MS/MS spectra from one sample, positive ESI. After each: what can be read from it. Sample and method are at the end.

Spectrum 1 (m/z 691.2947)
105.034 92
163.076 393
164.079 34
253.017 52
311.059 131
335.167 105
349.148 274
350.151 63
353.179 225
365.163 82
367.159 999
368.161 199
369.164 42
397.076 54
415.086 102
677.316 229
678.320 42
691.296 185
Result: Candidate ion formulas, none certain: C33H48NaO14+, score 0.09. Eluted at 6.8 min.

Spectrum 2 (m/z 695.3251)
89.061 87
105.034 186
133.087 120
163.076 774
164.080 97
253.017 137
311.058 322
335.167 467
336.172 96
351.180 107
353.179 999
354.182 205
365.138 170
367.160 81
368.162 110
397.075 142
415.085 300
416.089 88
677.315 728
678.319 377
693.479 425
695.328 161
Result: Precursor loses H2O to 677.315. Fragments with one fitting formula: 133.087 C6H13O3+, 89.061 C4H9O2+. Candidate ion formulas, none certain: C32H56O12PS+, score 0.14; C43H43N4O5+, score 0.08. Eluted at 6.9 min.

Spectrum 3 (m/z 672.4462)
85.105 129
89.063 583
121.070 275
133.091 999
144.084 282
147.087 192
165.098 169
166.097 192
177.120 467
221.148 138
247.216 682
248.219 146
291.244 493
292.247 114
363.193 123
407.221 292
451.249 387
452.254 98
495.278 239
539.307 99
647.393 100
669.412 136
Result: Fragments with one fitting formula: 166.097 C8H12N3O+. Eluted at 7.0 min.

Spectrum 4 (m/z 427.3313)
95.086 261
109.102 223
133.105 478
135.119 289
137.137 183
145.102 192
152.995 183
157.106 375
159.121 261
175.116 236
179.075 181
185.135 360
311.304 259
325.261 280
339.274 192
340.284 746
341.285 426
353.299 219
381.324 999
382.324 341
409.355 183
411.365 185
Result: Precursor loses CH2O2 to 381.324. Fragments with one fitting formula: 145.102 C11H13+, 109.102 C8H13+, 95.086 C7H11+. Eluted at 8.0 min.

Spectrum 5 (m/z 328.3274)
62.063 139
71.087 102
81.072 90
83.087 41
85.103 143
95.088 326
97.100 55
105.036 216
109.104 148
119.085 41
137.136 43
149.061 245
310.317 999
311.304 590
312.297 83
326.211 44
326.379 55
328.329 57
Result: Precursor loses H2O to 310.317. Fragments with one fitting formula: 97.100 C7H13+. Eluted at 8.2 min.

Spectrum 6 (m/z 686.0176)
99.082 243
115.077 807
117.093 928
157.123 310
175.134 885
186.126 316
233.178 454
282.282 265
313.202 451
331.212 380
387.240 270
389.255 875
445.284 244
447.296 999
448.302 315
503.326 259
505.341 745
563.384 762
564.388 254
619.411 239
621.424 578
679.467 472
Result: Fragments with one fitting formula: 157.123 C9H17O2+, 115.077 C6H11O2+, 99.082 C6H11O+. Eluted at 9.1 min.

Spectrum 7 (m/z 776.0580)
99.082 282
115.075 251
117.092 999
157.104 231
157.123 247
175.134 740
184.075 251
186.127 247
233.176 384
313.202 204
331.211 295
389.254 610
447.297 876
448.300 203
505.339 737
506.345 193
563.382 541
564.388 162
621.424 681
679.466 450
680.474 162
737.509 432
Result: Fragments with one fitting formula: 157.123 C9H17O2+, 117.092 C6H13O2+, 99.082 C6H11O+. Eluted at 9.6 min.

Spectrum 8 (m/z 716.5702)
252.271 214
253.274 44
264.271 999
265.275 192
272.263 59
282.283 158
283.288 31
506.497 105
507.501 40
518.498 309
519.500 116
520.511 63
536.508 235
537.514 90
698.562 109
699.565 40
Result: Ion formula C40H78NO9+; adduct and structure open. This scan alone may not settle the call. Eluted at 9.7 min.

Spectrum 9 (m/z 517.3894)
233.117 999 C14H17O3+
234.117 137
235.133 255 C14H19O3+
264.272 124
515.360 92
517.394 360
Result: C30H54NaO5+; most likely C30H54O5 as [M+Na]+. No structure assigned. Eluted at 9.8 min.

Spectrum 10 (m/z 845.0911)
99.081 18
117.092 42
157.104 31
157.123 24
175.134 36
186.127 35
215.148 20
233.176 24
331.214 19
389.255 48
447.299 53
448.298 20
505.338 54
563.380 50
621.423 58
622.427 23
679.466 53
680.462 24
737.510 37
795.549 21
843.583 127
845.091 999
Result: Fragments with one fitting formula: 117.092 C6H13O2+. Eluted at 10.0 min.

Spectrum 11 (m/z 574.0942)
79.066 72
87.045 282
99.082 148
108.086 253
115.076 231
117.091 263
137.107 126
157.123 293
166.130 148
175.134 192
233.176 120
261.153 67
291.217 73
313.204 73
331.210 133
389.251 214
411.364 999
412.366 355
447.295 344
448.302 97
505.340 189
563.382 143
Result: Fragments with one fitting formula: 157.123 C9H17O2+, 137.107 C8H13N2+, 87.045 C4H7O2+. Eluted at 10.3 min.

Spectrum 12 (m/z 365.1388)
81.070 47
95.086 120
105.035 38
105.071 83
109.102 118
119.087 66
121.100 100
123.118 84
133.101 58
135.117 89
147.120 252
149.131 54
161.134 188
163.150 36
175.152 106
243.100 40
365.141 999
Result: Fragments with one fitting formula: 161.134 C12H17+, 135.117 C10H15+, 133.101 C10H13+, 123.118 C9H15+, 109.102 C8H13+, 105.071 C8H9+, 95.086 C7H11+, 81.070 C6H9+. Eluted at 10.5 min.

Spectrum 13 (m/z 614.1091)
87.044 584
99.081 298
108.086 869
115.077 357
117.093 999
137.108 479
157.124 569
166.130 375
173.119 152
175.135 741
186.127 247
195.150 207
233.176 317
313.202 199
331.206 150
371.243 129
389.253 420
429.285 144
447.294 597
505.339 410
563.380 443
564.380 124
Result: Fragments with one fitting formula: 157.124 C9H17O2+, 137.108 C8H13N2+, 87.044 C4H7O2+. Eluted at 10.7 min.

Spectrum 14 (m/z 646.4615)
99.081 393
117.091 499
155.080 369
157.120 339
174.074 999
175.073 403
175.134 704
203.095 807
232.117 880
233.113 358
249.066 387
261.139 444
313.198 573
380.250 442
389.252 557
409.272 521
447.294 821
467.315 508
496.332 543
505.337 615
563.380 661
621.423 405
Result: Fragments with one fitting formula: 99.081 C6H11O+. Eluted at 10.9 min.

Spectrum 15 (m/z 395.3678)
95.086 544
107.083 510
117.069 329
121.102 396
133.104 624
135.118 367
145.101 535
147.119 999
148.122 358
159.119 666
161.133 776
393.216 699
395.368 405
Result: Best ion formula, uncertain: C29H47+. This scan alone may not settle the call. Some main peaks are unassigned, so the spectrum may be mixed. Eluted at 11.0 min.

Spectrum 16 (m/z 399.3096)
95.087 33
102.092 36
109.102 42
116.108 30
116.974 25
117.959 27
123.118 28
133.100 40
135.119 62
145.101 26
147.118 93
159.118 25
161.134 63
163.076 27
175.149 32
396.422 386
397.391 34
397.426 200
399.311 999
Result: Fragments with one fitting formula: 159.118 C12H15+, 147.118 C11H15+, 145.101 C11H13+, 116.108 C6H14NO+, 109.102 C8H13+. Eluted at 11.0 min.

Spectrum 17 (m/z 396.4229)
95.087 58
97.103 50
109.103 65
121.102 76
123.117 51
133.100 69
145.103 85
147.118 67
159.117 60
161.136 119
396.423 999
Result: Best ion formula, uncertain: C26H54NO+. This scan alone may not settle the call. Eluted at 11.0 min.

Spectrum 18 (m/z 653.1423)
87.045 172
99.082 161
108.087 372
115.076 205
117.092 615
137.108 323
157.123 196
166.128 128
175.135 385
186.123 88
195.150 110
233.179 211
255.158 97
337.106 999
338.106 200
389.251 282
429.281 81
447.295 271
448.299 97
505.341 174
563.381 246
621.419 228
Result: Fragments with one fitting formula: 157.123 C9H17O2+, 137.108 C8H13N2+, 117.092 C6H13O2+, 115.076 C6H11O2+, 87.045 C4H7O2+. Eluted at 11.2 min.

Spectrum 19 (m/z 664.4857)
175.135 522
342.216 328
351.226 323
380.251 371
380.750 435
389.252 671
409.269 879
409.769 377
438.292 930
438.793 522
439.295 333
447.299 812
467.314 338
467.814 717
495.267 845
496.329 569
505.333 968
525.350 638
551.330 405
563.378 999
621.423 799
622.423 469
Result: No confident match or formula. Eluted at 11.4 min.

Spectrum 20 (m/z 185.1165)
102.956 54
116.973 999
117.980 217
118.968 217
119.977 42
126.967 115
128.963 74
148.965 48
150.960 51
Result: Likely inorganic or metal-containing ion. Eluted at 11.5 min.

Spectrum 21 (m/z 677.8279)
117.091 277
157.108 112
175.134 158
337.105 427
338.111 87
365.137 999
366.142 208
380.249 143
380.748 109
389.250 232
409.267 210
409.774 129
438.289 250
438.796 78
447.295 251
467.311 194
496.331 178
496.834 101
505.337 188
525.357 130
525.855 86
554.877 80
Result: Fragments with one fitting formula: 157.108 C6H13N4O+. Eluted at 11.5 min.

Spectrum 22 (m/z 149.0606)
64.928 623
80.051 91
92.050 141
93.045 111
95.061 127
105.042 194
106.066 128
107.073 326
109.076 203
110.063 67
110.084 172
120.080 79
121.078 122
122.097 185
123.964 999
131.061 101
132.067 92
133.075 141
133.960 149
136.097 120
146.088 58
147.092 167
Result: Fragments with one fitting formula: 95.061 C5H7N2+. Eluted at 12.2 min.

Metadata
Species: Homo sapiens
Acquired on: maXis
Preparation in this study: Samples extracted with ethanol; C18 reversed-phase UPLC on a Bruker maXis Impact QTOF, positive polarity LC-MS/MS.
Method: C18 RP-UPLC maXis Impact positive mode
Clinical group: healthy late preterm infant
Material: feces
Repository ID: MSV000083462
